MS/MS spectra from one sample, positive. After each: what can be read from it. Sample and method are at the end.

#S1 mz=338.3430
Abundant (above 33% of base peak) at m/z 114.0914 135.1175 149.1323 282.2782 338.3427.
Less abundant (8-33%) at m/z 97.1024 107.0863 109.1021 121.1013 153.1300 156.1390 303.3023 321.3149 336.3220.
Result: The ion is C22H44NO+. Estimated probability 1.00. Observed at 13.5 min.
Fragment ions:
97.1024: C7H13+
107.0863: C8H11+
109.1021: C8H13+
114.0914: C6H12NO+
121.1013: C9H13+
135.1175: C10H15+
149.1323: C11H17+ loss of C11H27NO
156.1390: C9H18NO+ loss of C13H26
321.3149: C22H41O+ loss of NH3
338.3427: C22H44NO+ (precursor)

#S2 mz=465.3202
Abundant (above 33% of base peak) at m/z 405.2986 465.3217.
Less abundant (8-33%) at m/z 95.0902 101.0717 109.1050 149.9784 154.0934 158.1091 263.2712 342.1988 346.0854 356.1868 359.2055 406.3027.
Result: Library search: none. Formula: undetermined. Losses from the precursor: C2H4O2 to 405.2986. Fragments with one fitting formula: 101.0717 C4H9N2O+. Observed at 13.6 min.

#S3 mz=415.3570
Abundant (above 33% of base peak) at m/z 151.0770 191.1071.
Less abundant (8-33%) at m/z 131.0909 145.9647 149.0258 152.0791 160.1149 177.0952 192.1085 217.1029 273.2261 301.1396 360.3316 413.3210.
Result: Ion formula probably C28H47O2+. Some main peaks are unassigned, so the spectrum may be mixed. Observed at 13.6 min.

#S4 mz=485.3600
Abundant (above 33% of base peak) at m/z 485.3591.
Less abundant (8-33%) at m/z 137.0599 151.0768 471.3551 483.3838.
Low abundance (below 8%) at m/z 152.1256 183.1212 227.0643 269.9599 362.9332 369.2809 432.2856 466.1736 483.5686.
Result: The ion is C29H50NaO4+. This ion alone may not settle the call. Observed at 13.7 min.

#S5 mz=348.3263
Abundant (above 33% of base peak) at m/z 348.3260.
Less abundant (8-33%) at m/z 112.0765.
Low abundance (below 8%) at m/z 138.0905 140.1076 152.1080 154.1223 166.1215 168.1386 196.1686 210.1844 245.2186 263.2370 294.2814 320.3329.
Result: Ion formula probably C23H42NO+. Estimated probability 0.61. Observed at 13.7 min.
Fragment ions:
112.0765: C6H10NO+
140.1076: C8H14NO+
152.1080: C9H14NO+ loss of C14H28
154.1223: C9H16NO+ loss of C14H26
168.1386: C10H18NO+ loss of C13H24
263.2370: C18H31O+ loss of C5H11N
294.2814: C19H36NO+ loss of C4H6
320.3329: C22H42N+ loss of CO
348.3260: C23H42NO+ (precursor)

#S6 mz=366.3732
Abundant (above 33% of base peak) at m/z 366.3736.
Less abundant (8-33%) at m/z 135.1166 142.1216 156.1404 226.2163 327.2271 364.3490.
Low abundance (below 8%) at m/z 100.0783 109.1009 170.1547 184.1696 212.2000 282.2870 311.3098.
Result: C24H48NO+; most likely C24H47NO as [M+H]+. No structure assigned. Observed at 13.7 min.

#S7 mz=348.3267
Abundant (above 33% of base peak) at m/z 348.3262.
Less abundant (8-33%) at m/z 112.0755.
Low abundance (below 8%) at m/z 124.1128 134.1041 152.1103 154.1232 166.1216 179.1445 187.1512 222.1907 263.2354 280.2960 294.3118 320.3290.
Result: Ion formula probably C23H42NO+. Observed at 13.7 min.

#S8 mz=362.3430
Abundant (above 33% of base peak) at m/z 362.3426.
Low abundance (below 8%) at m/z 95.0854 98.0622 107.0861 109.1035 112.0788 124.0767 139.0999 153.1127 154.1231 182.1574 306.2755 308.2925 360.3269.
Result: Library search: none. Formula: undetermined. Fragments with one fitting formula: 124.0767 C7H10NO+, 107.0861 C8H11+, 95.0854 C7H11+. Observed at 13.8 min.

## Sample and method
Organism or sample type: Homo sapiens
Instrument: maXis
Study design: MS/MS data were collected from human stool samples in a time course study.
Material: stool
Method: maXis instrument, MS/MS
Data set: Human Stool Study from Human Stool
MassIVE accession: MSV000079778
